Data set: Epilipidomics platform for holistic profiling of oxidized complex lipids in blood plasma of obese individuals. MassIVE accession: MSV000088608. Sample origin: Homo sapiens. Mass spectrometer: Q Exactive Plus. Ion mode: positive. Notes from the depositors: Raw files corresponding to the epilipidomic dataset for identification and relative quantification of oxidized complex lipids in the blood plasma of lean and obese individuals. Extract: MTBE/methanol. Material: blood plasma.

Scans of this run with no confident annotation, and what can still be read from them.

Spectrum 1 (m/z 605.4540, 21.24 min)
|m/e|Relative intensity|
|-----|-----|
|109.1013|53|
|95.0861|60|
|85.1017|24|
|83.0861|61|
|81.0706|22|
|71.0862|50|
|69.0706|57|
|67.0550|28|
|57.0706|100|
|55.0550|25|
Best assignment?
By mass alone: 109.1013 C8H13+, 95.0861 C7H11+, 85.1017 C6H13+, 83.0861 C6H11+, 81.0706 C6H9+, 71.0862 C5H11+, 69.0706 C5H9+. Formula: undetermined. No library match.

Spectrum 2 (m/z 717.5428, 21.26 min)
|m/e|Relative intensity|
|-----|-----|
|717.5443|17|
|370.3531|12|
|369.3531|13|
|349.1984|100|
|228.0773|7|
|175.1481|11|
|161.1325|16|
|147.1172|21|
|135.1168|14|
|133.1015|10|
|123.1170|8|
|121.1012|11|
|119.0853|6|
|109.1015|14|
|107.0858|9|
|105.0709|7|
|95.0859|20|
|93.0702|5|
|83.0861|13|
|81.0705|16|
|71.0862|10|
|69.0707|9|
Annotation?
By mass alone: 147.1172 C11H15+, 133.1015 C10H13+, 123.1170 C9H15+, 121.1012 C9H13+, 109.1015 C8H13+, 107.0858 C8H11+, 95.0859 C7H11+, 93.0702 C7H9+, 83.0861 C6H11+, 81.0705 C6H9+, 71.0862 C5H11+. Formula: undetermined. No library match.

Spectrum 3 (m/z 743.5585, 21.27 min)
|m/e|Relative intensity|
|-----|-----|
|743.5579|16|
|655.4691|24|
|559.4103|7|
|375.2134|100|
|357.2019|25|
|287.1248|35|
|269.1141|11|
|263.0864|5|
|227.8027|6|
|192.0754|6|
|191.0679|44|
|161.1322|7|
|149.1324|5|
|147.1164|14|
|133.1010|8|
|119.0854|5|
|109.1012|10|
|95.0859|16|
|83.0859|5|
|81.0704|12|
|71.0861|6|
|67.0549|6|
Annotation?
Tentative composition C47H76NaO5+.

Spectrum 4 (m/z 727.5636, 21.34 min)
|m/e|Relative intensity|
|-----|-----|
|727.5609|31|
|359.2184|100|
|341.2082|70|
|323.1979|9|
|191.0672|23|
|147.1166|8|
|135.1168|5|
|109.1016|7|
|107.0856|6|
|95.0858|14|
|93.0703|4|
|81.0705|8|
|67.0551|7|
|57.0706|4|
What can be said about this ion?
Tentative composition C47H76NaO4+.

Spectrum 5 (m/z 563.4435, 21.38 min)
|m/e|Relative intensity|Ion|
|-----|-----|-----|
|540.6266|22||
|243.1646|25||
|214.0515|20||
|195.0983|60||
|121.1016|24|C9H13+|
|113.1426|23||
|109.1015|37|C8H13+|
|98.0425|22||
|95.0860|88|C7H11+|
|94.8923|21||
|93.0703|28|C7H9+|
|85.9956|22||
|85.1018|33|C6H13+|
|83.0862|60|C6H11+|
|81.9618|19||
|81.0704|100|C6H9+|
|71.0864|71|C5H11+|
|69.0706|63|C5H9+|
|67.0551|70|C5H7+|
|57.0707|73|C4H9+|
|55.0553|29|C4H7+|
Identity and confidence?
C36H60NaO3+; most likely C36H60O3 as [M+Na]+. No structure assigned. Class: Steroids and steroid derivatives. This scan alone may not settle the call.
Structure candidates for C36H60O3 [M+Na]+, most likely first: 0.12 CC(=O)CCCCCCC(=O)OC1CCC2(C)C(=CCC3C2CCC2(C)C(C(C)CCCC(C)C)CCC32)C1; 0.11 CC(C)CCCC(C)C1CCC2C3CC=C4CC(OC(=O)CCCCCCCC=O)CCC4(C)C3CCC12C; 0.77 not listed

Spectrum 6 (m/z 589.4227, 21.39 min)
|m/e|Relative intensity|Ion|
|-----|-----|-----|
|453.2126|11||
|221.1148|100||
|181.9418|10||
|169.9712|12||
|135.1171|14|C10H15+|
|123.1165|12|C9H15+|
|121.1011|24|C9H13+|
|109.1012|28|C8H13+|
|97.1017|26|C7H13+|
|95.0859|44|C7H11+|
|93.0703|26|C7H9+|
|83.0860|33|C6H11+|
|81.0704|53|C6H9+|
|69.0706|53|C5H9+|
|67.0550|38|C5H7+|
|57.0707|9|C4H9+|
|55.0550|36|C4H7+|
Identity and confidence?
Tentative composition C32H62O7P+. This scan alone may not settle the call.

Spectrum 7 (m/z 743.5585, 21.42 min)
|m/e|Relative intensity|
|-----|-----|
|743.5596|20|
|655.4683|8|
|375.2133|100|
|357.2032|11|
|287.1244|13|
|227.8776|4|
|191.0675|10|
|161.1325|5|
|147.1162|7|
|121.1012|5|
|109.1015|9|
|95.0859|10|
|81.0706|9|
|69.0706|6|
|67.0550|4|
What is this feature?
Tentative composition C47H76NaO5+.

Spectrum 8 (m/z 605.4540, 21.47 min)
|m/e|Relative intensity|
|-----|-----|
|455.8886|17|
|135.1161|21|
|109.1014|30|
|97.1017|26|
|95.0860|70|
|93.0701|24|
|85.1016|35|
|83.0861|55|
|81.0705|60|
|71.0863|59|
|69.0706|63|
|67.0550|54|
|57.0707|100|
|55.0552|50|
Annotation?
By mass alone: 109.1014 C8H13+, 97.1017 C7H13+, 95.0860 C7H11+, 93.0701 C7H9+, 85.1016 C6H13+, 83.0861 C6H11+, 81.0705 C6H9+, 71.0863 C5H11+, 67.0550 C5H7+. Formula: undetermined. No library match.

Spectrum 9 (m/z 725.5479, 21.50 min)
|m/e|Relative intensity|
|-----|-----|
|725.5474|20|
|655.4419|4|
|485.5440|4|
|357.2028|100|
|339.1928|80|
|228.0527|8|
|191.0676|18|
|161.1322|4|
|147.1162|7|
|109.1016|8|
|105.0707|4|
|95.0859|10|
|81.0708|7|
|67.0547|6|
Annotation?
By mass alone: 109.1016 C8H13+, 95.0859 C7H11+, 67.0547 C5H7+. Formula: undetermined. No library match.

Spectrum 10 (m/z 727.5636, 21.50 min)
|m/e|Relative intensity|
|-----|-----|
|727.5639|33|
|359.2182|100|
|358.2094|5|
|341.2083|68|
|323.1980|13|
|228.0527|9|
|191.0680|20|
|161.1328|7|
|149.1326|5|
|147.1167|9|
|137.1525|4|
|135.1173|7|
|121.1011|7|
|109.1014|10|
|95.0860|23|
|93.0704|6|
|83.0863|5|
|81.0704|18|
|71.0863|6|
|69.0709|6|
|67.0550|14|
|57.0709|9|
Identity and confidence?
Tentative composition C47H76NaO4+.

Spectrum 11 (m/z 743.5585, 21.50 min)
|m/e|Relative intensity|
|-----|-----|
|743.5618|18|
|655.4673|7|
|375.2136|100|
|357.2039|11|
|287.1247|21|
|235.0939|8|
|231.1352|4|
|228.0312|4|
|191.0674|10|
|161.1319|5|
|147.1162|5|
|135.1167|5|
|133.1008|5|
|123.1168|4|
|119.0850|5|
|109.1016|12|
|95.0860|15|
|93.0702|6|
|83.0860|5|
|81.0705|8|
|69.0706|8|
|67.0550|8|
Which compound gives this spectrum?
Tentative composition C47H76NaO5+.

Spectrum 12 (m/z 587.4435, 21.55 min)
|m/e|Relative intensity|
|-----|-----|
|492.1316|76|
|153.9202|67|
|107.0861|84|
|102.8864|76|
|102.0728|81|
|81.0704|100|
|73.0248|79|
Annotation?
Tentative composition C33H64O6P+. This scan alone may not settle the call.

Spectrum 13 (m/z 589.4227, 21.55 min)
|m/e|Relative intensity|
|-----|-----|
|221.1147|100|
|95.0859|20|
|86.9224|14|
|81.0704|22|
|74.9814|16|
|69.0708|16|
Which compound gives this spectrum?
By mass alone: 95.0859 C7H11+, 81.0704 C6H9+. Formula: undetermined. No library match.

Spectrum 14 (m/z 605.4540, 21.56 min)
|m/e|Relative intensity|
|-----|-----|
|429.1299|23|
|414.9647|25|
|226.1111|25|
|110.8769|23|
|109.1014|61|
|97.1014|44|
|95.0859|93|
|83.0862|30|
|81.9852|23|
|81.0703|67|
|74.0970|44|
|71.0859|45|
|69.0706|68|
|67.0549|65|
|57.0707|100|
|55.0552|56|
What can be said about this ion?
By mass alone: 109.1014 C8H13+, 97.1014 C7H13+, 95.0859 C7H11+, 83.0862 C6H11+, 81.0703 C6H9+, 74.0970 C4H12N+, 71.0859 C5H11+, 67.0549 C5H7+. Formula: undetermined. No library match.

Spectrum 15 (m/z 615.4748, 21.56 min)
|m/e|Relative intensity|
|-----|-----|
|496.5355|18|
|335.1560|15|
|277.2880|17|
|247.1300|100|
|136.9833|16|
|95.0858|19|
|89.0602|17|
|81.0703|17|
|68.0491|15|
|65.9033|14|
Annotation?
By mass alone: 95.0858 C7H11+, 89.0602 C4H9O2+, 81.0703 C6H9+. Formula: undetermined. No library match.

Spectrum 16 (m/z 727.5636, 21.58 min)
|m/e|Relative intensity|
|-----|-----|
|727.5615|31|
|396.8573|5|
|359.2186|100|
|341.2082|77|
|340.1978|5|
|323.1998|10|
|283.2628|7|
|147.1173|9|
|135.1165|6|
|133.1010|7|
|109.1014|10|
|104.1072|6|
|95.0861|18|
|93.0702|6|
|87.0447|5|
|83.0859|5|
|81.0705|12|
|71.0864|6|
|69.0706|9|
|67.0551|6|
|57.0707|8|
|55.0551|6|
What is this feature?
Tentative composition C47H76NaO4+.

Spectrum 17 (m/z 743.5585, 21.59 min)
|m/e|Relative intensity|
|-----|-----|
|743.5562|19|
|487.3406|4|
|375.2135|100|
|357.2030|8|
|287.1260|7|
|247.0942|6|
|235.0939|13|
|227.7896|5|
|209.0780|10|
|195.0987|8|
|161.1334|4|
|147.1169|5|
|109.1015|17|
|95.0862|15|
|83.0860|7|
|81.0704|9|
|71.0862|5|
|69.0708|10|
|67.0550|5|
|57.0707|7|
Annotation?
By mass alone: 109.1015 C8H13+, 95.0862 C7H11+, 83.0860 C6H11+, 81.0704 C6H9+, 71.0862 C5H11+. Formula: undetermined. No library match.

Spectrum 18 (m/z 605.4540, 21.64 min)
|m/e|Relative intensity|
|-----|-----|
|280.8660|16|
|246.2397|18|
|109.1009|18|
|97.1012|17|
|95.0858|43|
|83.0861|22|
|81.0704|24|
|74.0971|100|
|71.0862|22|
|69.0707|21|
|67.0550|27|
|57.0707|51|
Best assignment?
By mass alone: 97.1012 C7H13+, 95.0858 C7H11+, 83.0861 C6H11+, 81.0704 C6H9+, 74.0971 C4H12N+, 71.0862 C5H11+. Formula: undetermined. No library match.

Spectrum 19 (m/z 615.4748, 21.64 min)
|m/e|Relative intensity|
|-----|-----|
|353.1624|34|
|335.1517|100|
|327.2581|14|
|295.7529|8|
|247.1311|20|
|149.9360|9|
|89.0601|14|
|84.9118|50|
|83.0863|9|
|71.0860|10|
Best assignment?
By mass alone: 89.0601 C4H9O2+, 83.0863 C6H11+, 71.0860 C5H11+. Formula: undetermined. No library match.

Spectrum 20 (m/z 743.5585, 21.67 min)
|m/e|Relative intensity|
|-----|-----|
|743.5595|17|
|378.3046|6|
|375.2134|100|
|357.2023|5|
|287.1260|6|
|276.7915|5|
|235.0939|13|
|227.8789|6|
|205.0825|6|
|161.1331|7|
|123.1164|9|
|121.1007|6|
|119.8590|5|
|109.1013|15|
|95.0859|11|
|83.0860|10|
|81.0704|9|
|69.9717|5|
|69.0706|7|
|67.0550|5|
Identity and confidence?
By mass alone: 161.1331 C12H17+, 109.1013 C8H13+, 95.0859 C7H11+, 83.0860 C6H11+, 81.0704 C6H9+, 69.0706 C5H9+, 67.0550 C5H7+. Formula: undetermined. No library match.

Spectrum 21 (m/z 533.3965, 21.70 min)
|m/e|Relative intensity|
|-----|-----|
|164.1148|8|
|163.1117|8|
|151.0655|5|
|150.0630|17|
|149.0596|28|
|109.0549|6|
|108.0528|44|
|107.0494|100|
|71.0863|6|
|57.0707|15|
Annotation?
By mass alone: 107.0494 C7H7O+, 71.0863 C5H11+. Formula: undetermined. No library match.

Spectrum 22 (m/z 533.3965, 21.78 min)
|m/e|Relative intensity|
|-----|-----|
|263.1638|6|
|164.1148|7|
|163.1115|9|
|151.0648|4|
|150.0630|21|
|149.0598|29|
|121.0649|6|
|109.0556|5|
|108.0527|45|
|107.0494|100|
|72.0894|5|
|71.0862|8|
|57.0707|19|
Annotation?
By mass alone: 121.0649 C8H9O+, 107.0494 C7H7O+, 71.0862 C5H11+. Formula: undetermined. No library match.
